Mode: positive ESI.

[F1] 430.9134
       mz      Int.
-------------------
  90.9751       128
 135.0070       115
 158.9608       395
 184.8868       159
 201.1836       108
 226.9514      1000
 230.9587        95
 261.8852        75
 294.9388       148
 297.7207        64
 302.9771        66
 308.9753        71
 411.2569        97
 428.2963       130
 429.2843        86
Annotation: Likely inorganic or metal-containing ion. Elutes at 13.2 min.

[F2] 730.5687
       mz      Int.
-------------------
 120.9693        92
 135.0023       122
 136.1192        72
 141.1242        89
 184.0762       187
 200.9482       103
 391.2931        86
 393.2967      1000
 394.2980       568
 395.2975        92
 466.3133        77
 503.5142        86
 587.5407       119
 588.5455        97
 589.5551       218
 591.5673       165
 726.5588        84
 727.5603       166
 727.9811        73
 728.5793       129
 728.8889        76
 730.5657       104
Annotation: Ion formula probably C41H81NO7P+. A better scan would help confirm this. Elutes at 13.2 min.
Peak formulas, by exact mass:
120.9693: C2H2O4P+
184.0762: C12H10NO+
391.2931: C21H44O4P+
393.2967: C24H41O4+
503.5142: C35H67O+
587.5407: C39H71O3+
588.5455: C35H75NO3P+
589.5551: C39H73O3+
730.5657: C41H81NO7P+ (precursor)

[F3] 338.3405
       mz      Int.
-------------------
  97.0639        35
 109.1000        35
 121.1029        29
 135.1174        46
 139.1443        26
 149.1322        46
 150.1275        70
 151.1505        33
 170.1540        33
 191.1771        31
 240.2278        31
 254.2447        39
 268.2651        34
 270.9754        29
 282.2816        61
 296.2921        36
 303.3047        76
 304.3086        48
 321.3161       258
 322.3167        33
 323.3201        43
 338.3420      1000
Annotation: Probably FA 22:1 amide, C22H43NO, as [M+H]+. Elutes at 13.2 min.
Peak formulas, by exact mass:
97.0639: C6H9O+
109.1000: C8H13+
135.1174: C10H15+
149.1322: C11H17+
150.1275: C10H16N+
170.1540: C10H20NO+
254.2447: C16H32NO+ (C6H12 lost)
268.2651: C17H34NO+ (C5H10 lost)
282.2816: C18H36NO+ (C4H8 lost)
296.2921: C19H38NO+ (C3H6 lost)
303.3047: C22H39+ (H2O + NH3 lost)
321.3161: C22H41O+ (NH3 lost)
338.3420: C22H44NO+ (precursor)

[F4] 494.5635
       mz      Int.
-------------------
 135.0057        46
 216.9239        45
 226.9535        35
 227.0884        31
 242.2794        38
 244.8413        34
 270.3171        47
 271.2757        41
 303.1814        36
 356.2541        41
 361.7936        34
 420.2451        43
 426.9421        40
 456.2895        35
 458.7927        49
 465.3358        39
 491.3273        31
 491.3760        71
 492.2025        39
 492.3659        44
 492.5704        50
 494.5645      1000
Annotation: Ion formula probably C34H72N+. A better scan would help confirm this. Elutes at 13.2 min.

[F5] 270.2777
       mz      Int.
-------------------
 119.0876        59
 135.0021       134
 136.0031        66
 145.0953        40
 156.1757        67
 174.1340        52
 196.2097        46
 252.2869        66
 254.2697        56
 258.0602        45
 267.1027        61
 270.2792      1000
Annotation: Ion formula probably C17H36NO+. A better scan would help confirm this. Elutes at 13.1 min.

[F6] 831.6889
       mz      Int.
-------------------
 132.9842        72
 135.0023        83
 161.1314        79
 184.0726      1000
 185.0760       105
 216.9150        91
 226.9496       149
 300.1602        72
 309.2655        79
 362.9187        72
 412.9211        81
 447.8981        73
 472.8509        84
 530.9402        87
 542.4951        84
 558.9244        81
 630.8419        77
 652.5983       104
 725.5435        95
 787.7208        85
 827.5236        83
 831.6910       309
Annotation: Ion formula probably C47H96N2O7P+. A better scan would help confirm this. Elutes at 13.0 min.
Peak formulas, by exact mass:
161.1314: C12H17+
184.0726: C5H15NO4P+
300.1602: C18H22NO3+

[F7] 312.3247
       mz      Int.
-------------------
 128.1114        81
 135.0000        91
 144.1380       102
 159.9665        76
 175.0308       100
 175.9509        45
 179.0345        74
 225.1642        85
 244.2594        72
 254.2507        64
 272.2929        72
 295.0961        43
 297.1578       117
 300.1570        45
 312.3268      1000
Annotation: Ion formula probably C20H42NO+. A better scan would help confirm this. Elutes at 13.2 min.

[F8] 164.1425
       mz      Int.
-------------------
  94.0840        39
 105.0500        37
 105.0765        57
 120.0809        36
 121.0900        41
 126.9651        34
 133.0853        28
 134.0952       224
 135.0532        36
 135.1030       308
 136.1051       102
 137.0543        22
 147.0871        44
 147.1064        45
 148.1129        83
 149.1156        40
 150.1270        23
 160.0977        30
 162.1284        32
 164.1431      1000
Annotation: C11H18N+; most likely C11H17N as [M+H]+. No structure assigned. A better scan would help confirm this. Elutes at 13.0 min.
Peak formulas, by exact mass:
120.0809: C8H10N+ (C3H8 lost)
134.0952: C9H12N+ (C2H6 lost)
148.1129: C10H14N+ (CH4 lost)
150.1270: C10H16N+ (CH2 lost)
164.1431: C11H18N+ (precursor)

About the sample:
Source: Streptococcus vestibularis
Mass spectrometer: maXis
Sample: material: biofilm extract
Dataset: LCMS data from oral isolates during in vitro metabolism of sugar and lactate
Keywords: oral bacteria
